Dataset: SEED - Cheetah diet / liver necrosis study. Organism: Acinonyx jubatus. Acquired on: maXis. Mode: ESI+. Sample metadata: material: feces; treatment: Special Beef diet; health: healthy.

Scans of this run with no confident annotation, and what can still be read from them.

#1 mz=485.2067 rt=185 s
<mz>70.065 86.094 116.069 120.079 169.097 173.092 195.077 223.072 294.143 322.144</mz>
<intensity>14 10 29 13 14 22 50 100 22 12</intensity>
<annotation>"C4H8N+" "" "" "" "C8H13N2O2+" "C7H13N2O3+" "" "C10H11N2O4+" "" ""</annotation>
Interpretation: Tentative composition C21H33N4O7S+. Estimated probability 0.56.
Possible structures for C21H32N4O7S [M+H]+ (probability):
- CC(C)C(N)C(=O)NC(Cc1ccc(O)cc1)C(=O)N1CCCC1C(=O)NCCS(=O)(=O)O (in silico) 6%
- CC(C)C(NC(=O)C(N)Cc1ccc(O)cc1)C(=O)N1CCCC1C(=O)NCCS(=O)(=O)O (in silico) 4%
- other 90%

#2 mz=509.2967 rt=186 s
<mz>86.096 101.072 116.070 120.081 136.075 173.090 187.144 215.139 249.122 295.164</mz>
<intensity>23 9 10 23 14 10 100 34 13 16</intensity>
<annotation>"C5H12N+" "" "C5H10NO2+" "C8H10N+" "C8H10NO+" "" "C9H19N2O2+" "C10H19N2O3+" "C13H17N2O3+" "C15H23N2O4+"</annotation>
Interpretation: Ion C25H41N4O7+, likely [M+H]+ of C25H40N4O7; structure open. Estimated probability 0.86.

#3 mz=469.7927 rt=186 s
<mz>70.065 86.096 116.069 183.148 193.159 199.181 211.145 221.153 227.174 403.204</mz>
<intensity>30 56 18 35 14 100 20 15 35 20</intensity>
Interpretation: Small ions: 86.096 C5H12N+, 70.065 C4H8N+. Often a marker: 70.065 (proline immonium); isomers are possible. Formula: undetermined. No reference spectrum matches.

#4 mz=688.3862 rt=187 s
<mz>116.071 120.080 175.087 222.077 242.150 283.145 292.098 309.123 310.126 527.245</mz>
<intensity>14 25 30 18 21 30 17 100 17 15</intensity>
<annotation>"C5H10NO2+" "C8H10N+" "C10H11N2O+" "C12H8N5+" "C11H20N3O3+" "" "C6H18N3O10+" "C18H17N2O3+" "" "C22H35N6O9+"</annotation>
Interpretation: Tentative composition C30H54N7O11+. Estimated probability 0.53.

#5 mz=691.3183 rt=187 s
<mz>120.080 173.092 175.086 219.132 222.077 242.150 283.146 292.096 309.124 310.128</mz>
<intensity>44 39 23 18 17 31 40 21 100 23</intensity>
<annotation>"C8H10N+" "C7H13N2O3+" "C10H11N2O+" "" "" "C11H20N3O3+" "C22H19+" "C18H14NO3+" "" ""</annotation>
Interpretation: Tentative composition C33H47N4O12+. A better scan would help confirm this. Estimated probability 0.69.

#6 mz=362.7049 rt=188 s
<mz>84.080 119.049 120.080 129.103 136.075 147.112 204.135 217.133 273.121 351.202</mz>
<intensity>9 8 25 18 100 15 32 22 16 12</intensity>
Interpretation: Small ions: 147.112 C6H15N2O2+, 120.080 C8H10N+, 84.080 C5H10N+. Often a marker: 120.080 (phenylalanine immonium); isomers are possible. Formula: undetermined. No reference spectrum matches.

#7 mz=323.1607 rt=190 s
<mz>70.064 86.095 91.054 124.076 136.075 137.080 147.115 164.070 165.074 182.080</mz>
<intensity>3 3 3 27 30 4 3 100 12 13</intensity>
<annotation>"" "" "" "C7H10NO+" "C8H10NO+" "" "" "C9H10NO2+" "" "C9H12NO3+"</annotation>
Interpretation: Tentative composition C16H23N2O5+. Estimated probability 0.51.

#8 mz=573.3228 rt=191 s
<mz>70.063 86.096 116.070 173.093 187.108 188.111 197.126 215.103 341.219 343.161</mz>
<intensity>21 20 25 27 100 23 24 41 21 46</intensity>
<annotation>"" "C5H12N+" "C5H10NO2+" "" "C8H15N2O3+" "" "C8H15N5O+•" "" "C18H31NO5+•" "C14H23N4O6+"</annotation>
Interpretation: Ion C25H45N6O9+, likely [M+H]+ of C25H44N6O9; structure open. Class: Carboxylic acids and derivatives. Estimated probability 0.87.
Possible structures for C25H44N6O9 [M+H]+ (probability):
- CC(C)CC(NC(=O)C(CCC(N)=O)NC(=O)C(NC(=O)C(N)CC(=O)O)C(C)C)C(=O)NC(C(=O)O)C(C)C (in silico) 7%
- CCC(C)C(NC(=O)C(CCC(N)=O)NC(=O)C(NC(=O)C(N)CC(=O)O)C(C)C)C(=O)NC(C(=O)O)C(C)C (in silico) 4%
- other 89%

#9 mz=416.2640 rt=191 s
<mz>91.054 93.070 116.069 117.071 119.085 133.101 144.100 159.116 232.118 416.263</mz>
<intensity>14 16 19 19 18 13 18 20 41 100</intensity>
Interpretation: Tentative composition C21H38NO7+.

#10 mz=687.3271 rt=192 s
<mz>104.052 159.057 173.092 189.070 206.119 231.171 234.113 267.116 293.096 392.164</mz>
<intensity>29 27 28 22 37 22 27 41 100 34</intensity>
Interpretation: Small ions: 173.092 C7H13N2O3+. Formula: undetermined. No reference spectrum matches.

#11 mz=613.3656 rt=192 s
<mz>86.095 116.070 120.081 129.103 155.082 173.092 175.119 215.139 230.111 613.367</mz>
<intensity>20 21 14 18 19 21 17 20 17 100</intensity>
<annotation>"" "C5H10NO2+" "C8H10N+" "C6H13N2O+" "C7H11N2O2+" "C7H13N2O3+" "C6H15N4O2+" "C10H19N2O3+" "C7H14N6O3+•" "C27H49N8O8+ (precursor)"</annotation>
Interpretation: Ion C27H49N8O8+, likely [M+H]+ of C27H48N8O8; structure open. A better scan would help confirm this. Estimated probability 0.80.

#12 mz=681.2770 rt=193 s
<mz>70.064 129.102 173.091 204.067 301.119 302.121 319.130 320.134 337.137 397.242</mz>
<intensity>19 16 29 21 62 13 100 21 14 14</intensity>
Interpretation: Small ions: 173.091 C7H13N2O3+, 129.102 C6H13N2O+. Formula: undetermined. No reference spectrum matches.

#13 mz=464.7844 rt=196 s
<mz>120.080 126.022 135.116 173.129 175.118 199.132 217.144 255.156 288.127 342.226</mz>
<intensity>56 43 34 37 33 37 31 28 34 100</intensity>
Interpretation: Small ions: 135.116 C10H15+, 120.080 C8H10N+. Often a marker: 120.080 (phenylalanine immonium); isomers are possible. Formula: undetermined. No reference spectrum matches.

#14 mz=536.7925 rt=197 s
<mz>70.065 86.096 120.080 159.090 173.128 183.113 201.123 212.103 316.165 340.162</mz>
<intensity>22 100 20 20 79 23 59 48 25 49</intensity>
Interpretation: Small ions: 173.128 C8H17N2O2+, 86.096 C5H12N+, 70.065 C4H8N+. Often a marker: 86.096 (leucine or isoleucine immonium), 70.065 (proline immonium); isomers are possible. Formula: undetermined. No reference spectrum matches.

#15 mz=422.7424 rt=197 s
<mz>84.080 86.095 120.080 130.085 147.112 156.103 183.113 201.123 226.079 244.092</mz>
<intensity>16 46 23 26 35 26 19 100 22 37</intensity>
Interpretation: Small ions: 147.112 C6H15N2O2+, 120.080 C8H10N+. Often a marker: 120.080 (phenylalanine immonium); isomers are possible. Formula: undetermined. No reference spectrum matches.

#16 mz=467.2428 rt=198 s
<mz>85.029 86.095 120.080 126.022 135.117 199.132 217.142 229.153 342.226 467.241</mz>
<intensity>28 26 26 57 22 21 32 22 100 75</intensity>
<annotation>"C4H5O2+" "C5H12N+" "C8H10N+" "C2H8NO3S+" "C10H15+" "C11H19O3+" "" "C11H21N2O3+" "C18H32NO5+" "C20H39N2O8S+ (precursor)"</annotation>
Interpretation: Ion C20H39N2O8S+, likely [M+H]+ of C20H38N2O8S; structure open. Estimated probability 0.90.
Possible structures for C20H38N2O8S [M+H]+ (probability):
- C[N+](C)(C)CC(CC(=O)[O-])OC(=O)CCCCCCCCCC(=O)NCCS(=O)(=O)O (in silico) 23%
- other 77%

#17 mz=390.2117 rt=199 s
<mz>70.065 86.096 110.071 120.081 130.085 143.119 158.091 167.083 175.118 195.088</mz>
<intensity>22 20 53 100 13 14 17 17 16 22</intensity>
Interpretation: Small ions: 120.081 C8H10N+, 110.071 C5H8N3+, 86.096 C5H12N+, 70.065 C4H8N+. Often a marker: 120.081 (phenylalanine immonium), 110.071 (histidine immonium), 86.096 (leucine or isoleucine immonium); isomers are possible. Formula: undetermined. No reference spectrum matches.

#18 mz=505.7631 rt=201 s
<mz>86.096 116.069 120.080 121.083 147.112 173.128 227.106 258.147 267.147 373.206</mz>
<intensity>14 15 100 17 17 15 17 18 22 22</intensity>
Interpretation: Small ions: 173.128 C8H17N2O2+, 147.112 C6H15N2O2+, 86.096 C5H12N+. Formula: undetermined. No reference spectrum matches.

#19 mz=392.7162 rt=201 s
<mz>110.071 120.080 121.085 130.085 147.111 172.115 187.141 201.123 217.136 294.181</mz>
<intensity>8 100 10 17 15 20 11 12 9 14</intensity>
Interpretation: Small ions: 120.080 C8H10N+, 110.071 C5H8N3+. Often a marker: 120.080 (phenylalanine immonium); isomers are possible. Formula: undetermined. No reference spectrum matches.

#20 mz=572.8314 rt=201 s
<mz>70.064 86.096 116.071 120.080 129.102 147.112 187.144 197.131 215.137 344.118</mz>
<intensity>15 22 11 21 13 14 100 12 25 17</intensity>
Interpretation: Small ions: 129.102 C6H13N2O+, 120.080 C8H10N+, 116.071 C5H10NO2+, 86.096 C5H12N+. Often a marker: 120.080 (phenylalanine immonium), 86.096 (leucine or isoleucine immonium); isomers are possible. Formula: undetermined. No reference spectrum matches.

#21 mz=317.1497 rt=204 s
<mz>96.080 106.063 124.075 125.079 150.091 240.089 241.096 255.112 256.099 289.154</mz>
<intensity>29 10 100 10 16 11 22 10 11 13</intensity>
<annotation>"C6H10N+" "" "C7H10NO+" "" "C9H12NO+" "C14H12N2O2+•" "C14H13N2O2+" "C15H15N2O2+" "" "C16H21N2O3+"</annotation>
Interpretation: Ion C17H21N2O4+, likely [M+H]+ of C17H20N2O4; structure open. Class: Carboxylic acids and derivatives. A better scan would help confirm this. Estimated probability 0.87.

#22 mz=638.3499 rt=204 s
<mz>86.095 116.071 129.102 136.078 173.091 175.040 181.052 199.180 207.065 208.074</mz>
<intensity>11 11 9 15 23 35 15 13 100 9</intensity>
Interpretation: Small ions: 173.091 C7H13N2O3+, 129.102 C6H13N2O+. Formula: undetermined. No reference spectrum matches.

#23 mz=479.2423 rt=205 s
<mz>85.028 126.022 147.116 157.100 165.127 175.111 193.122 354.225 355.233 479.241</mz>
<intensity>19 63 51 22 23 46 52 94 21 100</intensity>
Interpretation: Small ions: 165.127 C11H17O+, 85.028 C4H5O2+. Formula: undetermined. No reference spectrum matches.

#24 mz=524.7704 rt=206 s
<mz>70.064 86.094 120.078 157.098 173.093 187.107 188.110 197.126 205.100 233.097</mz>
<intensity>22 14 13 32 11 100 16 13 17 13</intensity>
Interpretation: Small ions: 70.064 C4H8N+. Often a marker: 70.064 (proline immonium); isomers are possible. Formula: undetermined. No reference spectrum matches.

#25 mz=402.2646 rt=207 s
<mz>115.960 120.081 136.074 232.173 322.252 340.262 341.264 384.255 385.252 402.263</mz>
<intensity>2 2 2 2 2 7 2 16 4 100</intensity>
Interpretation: Tentative composition C24H36NO4+. A better scan would help confirm this.

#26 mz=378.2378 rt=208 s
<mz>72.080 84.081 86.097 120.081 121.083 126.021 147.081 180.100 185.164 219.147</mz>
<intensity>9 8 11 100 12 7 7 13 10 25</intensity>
<annotation>"C4H10N+" "C5H10N+" "C5H12N+" "C8H10N+" "" "" "" "" "C10H21N2O+" ""</annotation>
Interpretation: Ion C20H32N3O4+, likely [M+H]+ of C20H31N3O4; structure open. Estimated probability 0.96.
Possible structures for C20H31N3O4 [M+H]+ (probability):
- Phe-Val-Ile, CCC(C)C(NC(=O)C(NC(=O)C(N)Cc1ccccc1)C(C)C)C(=O)O 8%
- Phe-Val-Leu, CC(C)CC(NC(=O)C(NC(=O)C(N)Cc1ccccc1)C(C)C)C(=O)O 5%
- Phe-Ile-Val, CCC(C)C(NC(=O)C(N)Cc1ccccc1)C(=O)NC(C(=O)O)C(C)C 3%
- other 84%

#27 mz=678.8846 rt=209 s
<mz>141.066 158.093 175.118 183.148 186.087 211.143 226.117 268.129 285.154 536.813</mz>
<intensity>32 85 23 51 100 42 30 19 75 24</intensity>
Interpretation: Formula: undetermined. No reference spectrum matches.

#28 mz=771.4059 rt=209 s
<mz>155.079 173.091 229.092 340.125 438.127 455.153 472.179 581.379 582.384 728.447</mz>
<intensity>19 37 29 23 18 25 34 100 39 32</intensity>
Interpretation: Small ions: 173.091 C7H13N2O3+. Formula: undetermined. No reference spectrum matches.

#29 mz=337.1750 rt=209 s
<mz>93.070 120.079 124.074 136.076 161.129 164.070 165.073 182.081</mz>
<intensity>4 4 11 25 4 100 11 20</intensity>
<annotation>"" "" "" "C8H10NO+" "" "C9H10NO2+" "" "C9H12NO3+"</annotation>
Interpretation: Tentative composition C17H25N2O5+. Estimated probability 0.54.

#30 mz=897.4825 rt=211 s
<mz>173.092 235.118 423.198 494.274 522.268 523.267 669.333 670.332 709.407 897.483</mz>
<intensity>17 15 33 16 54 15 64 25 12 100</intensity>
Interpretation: Small ions: 173.092 C7H13N2O3+. Formula: undetermined. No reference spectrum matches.

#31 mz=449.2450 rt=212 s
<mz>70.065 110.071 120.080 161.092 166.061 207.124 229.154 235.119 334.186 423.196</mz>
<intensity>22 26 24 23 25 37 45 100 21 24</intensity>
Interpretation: Reads as magnesium adduct ion (MgC17H37N4O8+). Estimated probability 0.81.

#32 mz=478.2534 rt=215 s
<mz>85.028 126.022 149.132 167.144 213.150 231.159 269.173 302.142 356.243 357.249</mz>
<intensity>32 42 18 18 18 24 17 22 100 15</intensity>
<annotation>"C4H5O2+" "" "C11H17+" "C11H19O+" "C15H19N+•" "C12H23O4+" "C15H25O4+" "" "C19H34NO5+" ""</annotation>
Interpretation: Tentative composition C22H37N3NaO7+. Another ion of the same compound would help confirm this. Estimated probability 0.54.

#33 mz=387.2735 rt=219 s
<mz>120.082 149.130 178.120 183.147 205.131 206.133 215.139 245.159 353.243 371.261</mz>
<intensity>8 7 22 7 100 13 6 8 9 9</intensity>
<annotation>"" "" "C9H17NNaO+" "" "C10H18N2NaO+" "" "" "" "" ""</annotation>
Interpretation: Tentative composition C20H36N4NaO2+. Estimated probability 0.78.

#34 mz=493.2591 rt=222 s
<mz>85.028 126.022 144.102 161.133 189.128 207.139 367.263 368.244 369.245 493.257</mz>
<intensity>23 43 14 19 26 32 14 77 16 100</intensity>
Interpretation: Small ions: 144.102 C7H14NO2+, 85.028 C4H5O2+. Formula: undetermined. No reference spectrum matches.
